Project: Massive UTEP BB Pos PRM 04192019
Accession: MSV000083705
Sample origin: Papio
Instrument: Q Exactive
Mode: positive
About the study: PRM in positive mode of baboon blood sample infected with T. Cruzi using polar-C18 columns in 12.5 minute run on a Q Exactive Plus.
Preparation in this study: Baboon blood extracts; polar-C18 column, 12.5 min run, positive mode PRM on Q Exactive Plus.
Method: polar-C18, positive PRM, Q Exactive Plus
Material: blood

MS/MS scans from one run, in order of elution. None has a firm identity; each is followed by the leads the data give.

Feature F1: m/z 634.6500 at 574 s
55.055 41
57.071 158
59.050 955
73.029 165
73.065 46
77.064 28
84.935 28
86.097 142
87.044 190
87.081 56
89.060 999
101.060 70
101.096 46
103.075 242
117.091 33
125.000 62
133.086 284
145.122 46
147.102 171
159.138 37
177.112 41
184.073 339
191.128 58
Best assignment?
Fragments with one fitting formula: 89.060 C4H9O2+, 87.044 C4H7O2+, 86.097 C5H12N+, 73.029 C3H5O2+, 59.050 C3H7O+, 57.071 C4H9+. Often a marker: 89.060 (polyethylene glycol unit); isomers are possible.

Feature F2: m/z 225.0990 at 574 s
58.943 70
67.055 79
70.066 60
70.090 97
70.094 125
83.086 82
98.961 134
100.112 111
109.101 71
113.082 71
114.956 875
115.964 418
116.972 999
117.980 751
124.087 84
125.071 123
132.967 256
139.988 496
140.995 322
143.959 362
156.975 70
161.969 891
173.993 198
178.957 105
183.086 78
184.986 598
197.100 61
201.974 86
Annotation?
Reads as inorganic or metal-containing ion. This scan alone may not settle the call.

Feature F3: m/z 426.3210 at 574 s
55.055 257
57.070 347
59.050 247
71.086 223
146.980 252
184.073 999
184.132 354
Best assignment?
Fragments with one fitting formula: 71.086 C5H11+, 59.050 C3H7O+, 57.070 C4H9+, 55.055 C4H7+.

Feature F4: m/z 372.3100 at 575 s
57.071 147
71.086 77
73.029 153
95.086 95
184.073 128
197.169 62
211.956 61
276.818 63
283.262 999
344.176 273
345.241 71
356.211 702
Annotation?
Best ion formula, uncertain: C21H42NO4+. This scan alone may not settle the call.
Annotated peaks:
- 283.262 C18H35O2+ (C3H7NO2 lost)
- 95.086 C7H11+
- 73.029 C3H5O2+
- 71.086 C5H11+
- 57.071 C4H9+

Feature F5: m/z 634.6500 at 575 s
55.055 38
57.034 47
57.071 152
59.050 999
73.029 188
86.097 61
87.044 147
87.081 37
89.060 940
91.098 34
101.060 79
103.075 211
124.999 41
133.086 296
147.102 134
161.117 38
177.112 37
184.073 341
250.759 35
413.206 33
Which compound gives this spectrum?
Fragments with one fitting formula: 89.060 C4H9O2+, 87.044 C4H7O2+, 86.097 C5H12N+, 73.029 C3H5O2+, 59.050 C3H7O+, 57.071 C4H9+. Often a marker: 89.060 (polyethylene glycol unit); isomers are possible.

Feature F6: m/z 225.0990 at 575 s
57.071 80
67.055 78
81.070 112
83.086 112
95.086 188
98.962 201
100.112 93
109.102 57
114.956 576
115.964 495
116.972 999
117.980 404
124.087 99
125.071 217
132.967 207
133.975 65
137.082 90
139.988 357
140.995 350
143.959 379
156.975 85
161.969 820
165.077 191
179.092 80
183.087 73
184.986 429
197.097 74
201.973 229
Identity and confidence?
Reads as inorganic or metal-containing ion. This scan alone may not settle the call.

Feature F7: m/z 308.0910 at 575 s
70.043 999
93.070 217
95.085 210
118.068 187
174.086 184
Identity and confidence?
Best ion formula, uncertain: C18H14NO4+. This scan alone may not settle the call.

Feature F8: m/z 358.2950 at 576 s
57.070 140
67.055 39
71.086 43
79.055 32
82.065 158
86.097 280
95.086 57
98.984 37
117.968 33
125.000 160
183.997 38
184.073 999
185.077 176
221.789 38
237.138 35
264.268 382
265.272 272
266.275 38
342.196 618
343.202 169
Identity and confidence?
Fragments with one fitting formula: 95.086 C7H11+, 86.097 C5H12N+, 82.065 C5H8N+, 57.070 C4H9+.
